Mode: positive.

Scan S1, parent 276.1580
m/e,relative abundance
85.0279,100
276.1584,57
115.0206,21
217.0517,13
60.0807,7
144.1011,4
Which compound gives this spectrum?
Best ion formula, uncertain: C16H22NO3+. tR 2.4 min.
Peaks:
276.1584 C16H22NO3+ precursor
85.0279 C4H5O2+
60.0807 C3H10N+

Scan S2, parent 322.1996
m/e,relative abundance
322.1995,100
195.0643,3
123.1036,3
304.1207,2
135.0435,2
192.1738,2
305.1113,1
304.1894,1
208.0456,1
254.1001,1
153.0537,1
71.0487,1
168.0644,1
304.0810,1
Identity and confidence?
Composition C18H28NO4+; not identified further. A better scan would help confirm this. tR 2.3 min.
Peaks:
322.1995 C18H28NO4+ precursor
304.1894 C18H26NO3+ (H2O lost)
195.0643 C10H11O4+
192.1738 C13H22N+
168.0644 C8H10NO3+
153.0537 C8H9O3+
135.0435 C8H7O2+
71.0487 C4H7O+

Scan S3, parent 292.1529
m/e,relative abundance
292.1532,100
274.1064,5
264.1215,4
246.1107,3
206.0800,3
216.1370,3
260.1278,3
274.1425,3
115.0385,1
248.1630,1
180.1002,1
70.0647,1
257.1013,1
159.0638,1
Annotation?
Composition C16H22NO4+; not identified further. tR 2.3 min.
Peaks:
292.1532 C16H22NO4+ precursor
274.1425 C16H20NO3+ (H2O lost)
264.1215 C14H18NO4+ (C2H4 lost)
248.1630 C15H22NO2+ (CO2 lost)
246.1107 C14H16NO3+ (C2H6O lost)
216.1370 C14H18NO+ (C2H4O3 lost)
206.0800 C11H12NO3+ (C5H10O lost)
180.1002 C10H14NO2+
159.0638 C7H11O4+
115.0385 C5H7O3+
70.0647 C4H8N+

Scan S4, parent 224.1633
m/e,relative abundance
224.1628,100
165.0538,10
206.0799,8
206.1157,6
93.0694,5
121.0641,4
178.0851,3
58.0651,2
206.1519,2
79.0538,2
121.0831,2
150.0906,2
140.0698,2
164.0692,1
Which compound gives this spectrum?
Best ion formula, uncertain: C13H22NO2+. A better scan would help confirm this. tR 2.1 min.

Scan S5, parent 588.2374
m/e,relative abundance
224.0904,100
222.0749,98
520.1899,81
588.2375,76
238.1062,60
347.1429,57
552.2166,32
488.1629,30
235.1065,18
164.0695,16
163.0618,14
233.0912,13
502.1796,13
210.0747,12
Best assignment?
Precursor loses 2 H2O to 552.2166. Tentative formulas, best first: C25H38N3O13+ 0.15. tR 2.1 min.

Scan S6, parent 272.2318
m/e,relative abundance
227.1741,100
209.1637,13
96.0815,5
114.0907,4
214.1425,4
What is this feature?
Precursor loses C2H7N to 227.1741. Tentative formulas, best first: C14H30N3O2+ 0.59. If right, neutral C14H29N3O2, [M+H]+. Assuming C14H30N3O2+: fragment formulas: 227.1741 C12H23N2O2+, 209.1637 C12H21N2O+, 114.0907 C6H12NO+. tR 2.4 min.

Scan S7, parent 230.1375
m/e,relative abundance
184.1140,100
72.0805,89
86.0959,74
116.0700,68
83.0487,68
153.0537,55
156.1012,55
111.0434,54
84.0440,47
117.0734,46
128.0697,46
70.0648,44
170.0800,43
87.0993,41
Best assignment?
Ion C11H20NO4+, likely [M+H]+ of C11H19NO4; structure open. Class: Carboxylic acids and derivatives. tR 2.4 min.
Peaks:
170.0800 C8H12NO3+ (C3H8O lost)
156.1012 C8H14NO2+ (C3H6O2 lost)
153.0537 C8H9O3+ (C3H11NO lost)
128.0697 C6H10NO2+
116.0700 C5H10NO2+
111.0434 C6H7O2+
86.0959 C5H12N+
84.0440 C4H6NO+
83.0487 C5H7O+
72.0805 C4H10N+
70.0648 C4H8N+

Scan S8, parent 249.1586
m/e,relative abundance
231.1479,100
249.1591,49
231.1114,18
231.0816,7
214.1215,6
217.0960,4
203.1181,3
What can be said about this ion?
Ion C14H21N2O2+, likely [M+H]+ of C14H20N2O2; structure open. tR 2.5 min.
Peaks:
249.1591 C14H21N2O2+ precursor
231.1479 C14H19N2O+ (H2O lost)
214.1215 C14H16NO+ (H2O + NH3 lost)

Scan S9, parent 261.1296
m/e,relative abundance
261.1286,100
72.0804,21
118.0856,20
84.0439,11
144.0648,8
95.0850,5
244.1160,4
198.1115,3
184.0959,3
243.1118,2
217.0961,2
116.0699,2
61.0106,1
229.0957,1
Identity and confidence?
Composition C10H22NaO6+; not identified further. This ion alone may not settle the call. tR 2.4 min.

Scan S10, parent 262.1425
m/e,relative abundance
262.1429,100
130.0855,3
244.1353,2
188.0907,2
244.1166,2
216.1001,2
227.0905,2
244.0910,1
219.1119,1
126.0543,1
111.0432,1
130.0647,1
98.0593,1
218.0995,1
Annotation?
Ion C15H20NO3+, likely [M+H]+ of C15H19NO3; structure open. tR 2.2 min.
Peaks:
262.1429 C15H20NO3+ precursor
216.1001 C13H14NO2+ (C2H6O lost)
130.0855 C6H12NO2+
130.0647 C9H8N+
126.0543 C6H8NO2+
111.0432 C6H7O2+
98.0593 C5H8NO+

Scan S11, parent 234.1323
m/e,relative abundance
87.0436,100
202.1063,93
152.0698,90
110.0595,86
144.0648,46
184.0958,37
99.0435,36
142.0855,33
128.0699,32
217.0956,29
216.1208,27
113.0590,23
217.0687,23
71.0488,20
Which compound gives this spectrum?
Tentatively N-(4-hydroxy-5,6-dimethoxy-2-methyloxan-3-yl)acetamide, COC1OC(C)C(NC(C)=O)C(O)C1OC or a related isomer (C10H19NO5, [M+H]+). Class: Organooxygen compounds. tR 2.4 min.
Peaks:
202.1063 C9H16NO4+ (CH4O lost)
184.0958 C9H14NO3+ (CH6O2 lost)
152.0698 C8H10NO2+ (C2H10O3 lost)
144.0648 C6H10NO3+ (C4H10O2 lost)
142.0855 C7H12NO2+ (C3H8O3 lost)
128.0699 C6H10NO2+
113.0590 C6H9O2+
110.0595 C6H8NO+
99.0435 C5H7O2+
87.0436 C4H7O2+
71.0488 C4H7O+

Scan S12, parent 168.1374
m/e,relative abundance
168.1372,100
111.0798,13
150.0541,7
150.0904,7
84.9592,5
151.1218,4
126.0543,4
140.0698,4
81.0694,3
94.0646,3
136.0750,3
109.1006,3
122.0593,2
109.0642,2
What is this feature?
Ion C10H18NO+, likely [M+H]+ of C10H17NO; structure open. tR 2.1 min.

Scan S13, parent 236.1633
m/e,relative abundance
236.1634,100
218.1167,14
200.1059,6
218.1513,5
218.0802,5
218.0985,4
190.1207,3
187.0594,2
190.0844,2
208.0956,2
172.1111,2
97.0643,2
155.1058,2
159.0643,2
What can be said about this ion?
Best ion formula, uncertain: C14H22NO2+. tR 2.3 min.

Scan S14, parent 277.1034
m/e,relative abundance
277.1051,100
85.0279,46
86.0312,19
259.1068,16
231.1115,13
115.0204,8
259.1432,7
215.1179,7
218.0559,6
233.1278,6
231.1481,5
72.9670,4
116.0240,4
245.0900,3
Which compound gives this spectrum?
Small ions: 85.0279 C4H5O2+. tR 2.4 min.

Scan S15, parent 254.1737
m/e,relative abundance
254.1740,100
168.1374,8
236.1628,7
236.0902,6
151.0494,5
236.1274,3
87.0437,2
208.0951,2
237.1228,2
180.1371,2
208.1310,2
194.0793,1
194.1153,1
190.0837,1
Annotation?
Best ion formula, uncertain: C14H24NO3+. tR 2.1 min.

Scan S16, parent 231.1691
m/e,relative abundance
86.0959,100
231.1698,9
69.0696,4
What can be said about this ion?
Tentatively H-Ile-Val-OH, CCC(C)C(N)C(=O)NC(C(=O)O)C(C)C or a related isomer (C11H22N2O3, [M+H]+). Class: Carboxylic acids and derivatives. tR 2.3 min.
Ranked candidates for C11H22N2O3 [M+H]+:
H-Ile-Val-OH, CCC(C)C(N)C(=O)NC(C(=O)O)C(C)C, p=0.41
Leucylvaline, CC(C)CC(N)C(=O)NC(C(=O)O)C(C)C, p=0.06
none of these, p=0.53
Peaks:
231.1698 C11H23N2O3+ precursor
86.0959 C5H12N+

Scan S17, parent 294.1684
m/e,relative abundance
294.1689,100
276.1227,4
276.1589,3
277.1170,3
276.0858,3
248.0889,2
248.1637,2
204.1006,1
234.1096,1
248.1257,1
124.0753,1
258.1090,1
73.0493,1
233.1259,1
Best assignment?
Best ion formula, uncertain: C16H24NO4+. tR 2.4 min.

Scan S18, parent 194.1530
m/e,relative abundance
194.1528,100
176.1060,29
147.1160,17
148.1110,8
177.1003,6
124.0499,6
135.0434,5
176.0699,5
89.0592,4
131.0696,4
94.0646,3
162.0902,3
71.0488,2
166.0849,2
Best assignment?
Ion C12H20NO+, likely [M+H]+ of C12H19NO; structure open. tR 2.1 min.

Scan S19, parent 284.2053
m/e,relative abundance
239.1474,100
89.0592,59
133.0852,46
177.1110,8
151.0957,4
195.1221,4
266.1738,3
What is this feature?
[M+NH4]+ of C12H26O6; best candidate, uncertain: 3,6,9,12,15-Pentaoxaheptadecan-1-ol, CCOCCOCCOCCOCCOCCO. Class: Organooxygen compounds. tR 2.4 min.
Ranked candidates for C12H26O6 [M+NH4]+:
3,6,9,12,15-Pentaoxaheptadecan-1-ol, CCOCCOCCOCCOCCOCCO, p=0.55
none of these, p=0.45
Peaks:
239.1474 C10H23O6+ (C2H7N lost)
151.0957 C6H15O4+
133.0852 C6H13O3+
89.0592 C4H9O2+

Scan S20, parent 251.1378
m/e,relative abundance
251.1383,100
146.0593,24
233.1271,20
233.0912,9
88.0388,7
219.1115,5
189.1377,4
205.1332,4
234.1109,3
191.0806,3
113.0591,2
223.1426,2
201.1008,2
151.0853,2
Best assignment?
Ion C13H19N2O3+, likely [M+H]+ of C13H18N2O3; structure open. tR 2.2 min.
Peaks:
251.1383 C13H19N2O3+ precursor
234.1109 C13H16NO3+ (NH3 lost)
233.1271 C13H17N2O2+ (H2O lost)
223.1426 C12H19N2O2+ (CO lost)
219.1115 C12H15N2O2+ (CH4O lost)
205.1332 C12H17N2O+ (CH2O2 lost)
201.1008 C12H13N2O+ (CH6O2 lost)
191.0806 C10H11N2O2+ (C3H8O lost)
189.1377 C12H17N2+ (CH2O3 lost)
151.0853 C8H11N2O+
146.0593 C9H8NO+
113.0591 C6H9O2+
88.0388 C3H6NO2+

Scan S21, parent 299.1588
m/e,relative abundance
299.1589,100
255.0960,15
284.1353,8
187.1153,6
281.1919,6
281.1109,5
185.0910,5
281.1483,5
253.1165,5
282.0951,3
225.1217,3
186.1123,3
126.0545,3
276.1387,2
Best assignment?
Ion C14H23N2O5+, likely [M+H]+ of C14H22N2O5; structure open. tR 2.1 min.
Peaks:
299.1589 C14H23N2O5+ precursor
284.1353 C13H20N2O5+•
281.1483 C14H21N2O4+ (H2O lost)
255.0960 C11H15N2O5+ (C3H8 lost)
253.1165 C12H17N2O4+ (C2H6O lost)
225.1217 C11H17N2O3+ (C3H6O2 lost)
186.1123 C9H16NO3+
185.0910 C8H13N2O3+
126.0545 C6H8NO2+

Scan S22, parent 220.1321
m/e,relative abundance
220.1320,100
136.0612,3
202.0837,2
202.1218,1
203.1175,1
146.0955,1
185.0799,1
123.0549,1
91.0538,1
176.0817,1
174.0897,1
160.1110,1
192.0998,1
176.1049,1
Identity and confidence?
Composition C13H18NO2+; not identified further. A better scan would help confirm this. tR 2.2 min.

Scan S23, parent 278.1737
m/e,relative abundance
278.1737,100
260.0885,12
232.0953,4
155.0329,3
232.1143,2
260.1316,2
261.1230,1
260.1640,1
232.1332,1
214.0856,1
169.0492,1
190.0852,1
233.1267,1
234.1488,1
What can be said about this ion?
Composition C16H24NO3+; not identified further. A better scan would help confirm this. tR 2.2 min.

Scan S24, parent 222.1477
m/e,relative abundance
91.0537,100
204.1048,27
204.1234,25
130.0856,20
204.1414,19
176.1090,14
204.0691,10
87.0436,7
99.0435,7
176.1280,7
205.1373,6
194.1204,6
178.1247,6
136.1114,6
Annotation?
Small ions: 136.1114 C9H14N+, 130.0856 C6H12NO2+, 99.0435 C5H7O2+, 91.0537 C7H7+, 87.0436 C4H7O2+. Possible markers: 91.0537 (benzyl or tropylium). Tentative formulas, best first: C13H20NO2+ 0.16. tR 2.4 min.

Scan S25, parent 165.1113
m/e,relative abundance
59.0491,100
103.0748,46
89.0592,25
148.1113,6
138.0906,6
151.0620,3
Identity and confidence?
Likely Triethylene glycol monomethyl ether, COCCOCCOCCO (C7H16O4, [M+H]+). tR 2.2 min.
Ranked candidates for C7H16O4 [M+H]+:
Triethylene glycol monomethyl ether, COCCOCCOCCO, p=0.74
none of these, p=0.26
Peaks:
103.0748 C5H11O2+ (*CCOCCOC)
89.0592 C4H9O2+ (C3H8O2 lost)
59.0491 C3H7O+

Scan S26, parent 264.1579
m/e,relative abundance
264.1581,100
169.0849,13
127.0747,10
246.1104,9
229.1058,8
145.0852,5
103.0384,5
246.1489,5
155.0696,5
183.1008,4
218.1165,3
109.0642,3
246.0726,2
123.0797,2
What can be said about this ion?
Ion C15H22NO3+, likely [M+H]+ of C15H21NO3; structure open. tR 2.4 min.
Peaks:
264.1581 C15H22NO3+ precursor
218.1165 C13H16NO2+ (C2H6O lost)
183.1008 C10H15O3+ (C5H7N lost)
169.0849 C9H13O3+ (C6H9N lost)
155.0696 C8H11O3+
145.0852 C7H13O3+
127.0747 C7H11O2+
123.0797 C8H11O+
109.0642 C7H9O+
103.0384 C4H7O3+

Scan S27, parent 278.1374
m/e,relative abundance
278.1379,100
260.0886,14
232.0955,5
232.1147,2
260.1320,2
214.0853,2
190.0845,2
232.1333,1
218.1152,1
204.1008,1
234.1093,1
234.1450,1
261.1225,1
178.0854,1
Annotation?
Best ion formula, uncertain: C15H20NO4+. A better scan would help confirm this. tR 2.2 min.

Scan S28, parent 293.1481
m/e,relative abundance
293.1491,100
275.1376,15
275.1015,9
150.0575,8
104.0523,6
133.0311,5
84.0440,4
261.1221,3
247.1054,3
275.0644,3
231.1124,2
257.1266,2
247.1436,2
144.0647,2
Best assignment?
Ion C15H21N2O4+, likely [M+H]+ of C15H20N2O4; structure open. tR 2.4 min.
Peaks:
293.1491 C15H21N2O4+ precursor
275.1376 C15H19N2O3+ (H2O lost)
261.1221 C14H17N2O3+ (CH4O lost)
257.1266 C15H17N2O2+ (2 H2O lost)
247.1436 C14H19N2O2+ (CH2O2 lost)
247.1054 C13H15N2O3+ (C2H6O lost)
231.1124 C13H15N2O2+ (C2H6O2 lost)
144.0647 C6H10NO3+
84.0440 C4H6NO+

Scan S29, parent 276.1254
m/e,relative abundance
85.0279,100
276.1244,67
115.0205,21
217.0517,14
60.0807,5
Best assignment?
Best ion formula, uncertain: C12H22NO4S+. tR 2.4 min.
Peaks:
276.1244 C12H22NO4S+ precursor
217.0517 C9H13O4S+ (C3H9N lost)
115.0205 C5H7OS+
85.0279 C4H5O2+
60.0807 C3H10N+

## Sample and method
Source given for the study: environmental samples
Study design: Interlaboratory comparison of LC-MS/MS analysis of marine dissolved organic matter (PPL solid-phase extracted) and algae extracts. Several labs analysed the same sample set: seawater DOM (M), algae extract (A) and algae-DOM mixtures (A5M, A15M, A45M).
Extract: PPL solid-phase extraction
Material: algae extract 45% in marine DOM
Method: laboratory 30
Study: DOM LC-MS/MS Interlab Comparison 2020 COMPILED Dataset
